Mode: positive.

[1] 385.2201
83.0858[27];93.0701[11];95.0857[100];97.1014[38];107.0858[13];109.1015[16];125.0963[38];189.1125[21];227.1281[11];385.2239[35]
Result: Low-mass fragments fit 109.1015 C8H13+, 107.0858 C8H11+, 97.1014 C7H13+, 95.0857 C7H11+, 93.0701 C7H9+, 83.0858 C6H11+. Tentative formulas, best first: C18H34NaO7+ 0.14. Eluted at 5.2 min.

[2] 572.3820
81.0702[19] C6H9+;83.0493[16] C5H7O+;93.0699[20] C7H9+;107.0856[26] C8H11+;109.0648[17] C7H9O+;125.0962[35];185.1538[100] C11H21O2+;199.1694[26] C12H23O2+;227.1279[18] C12H19O4+;275.2001[17] C18H27O2+
Result: Best ion formula, uncertain: C30H54NO9+. This scan alone may not settle the call. Eluted at 5.2 min.

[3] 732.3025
117.0337[8] C8H5O+;137.0599[16] C8H9O2+;145.0286[50] C9H5O2+;149.0598[4];177.0549[100] C10H9O3+;203.1072[4] C13H15O2+
Result: Tentatively COc1cc(C=CC(=O)OCC(Cc2ccc(O)c(OC)c2)C(COC(=O)C=Cc2ccc(O)c(OC)c2)Cc2ccc(O)c(OC)c2)ccc1O (C40H42O12, [M+NH4]+). Eluted at 5.3 min.
Chance of each structure for C40H42O12 [M+NH4]+: COc1cc(C=CC(=O)OCC(Cc2ccc(O)c(OC)c2)C(COC(=O)C=Cc2ccc(O)c(OC)c2)Cc2ccc(O)c(OC)c2)ccc1O: 0.65 | COc1ccc(C=CC(=O)OCC(Cc2ccc(O)c(OC)c2)C(COC(=O)C=Cc2ccc(O)c(OC)c2)Cc2ccc(O)c(OC)c2)cc1O: 0.07 | none of these: 0.28

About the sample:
Organism listed for the study: Homo sapiens
MS platform: Q Exactive
Run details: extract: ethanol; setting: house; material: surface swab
Data set: Homechem LCMS data
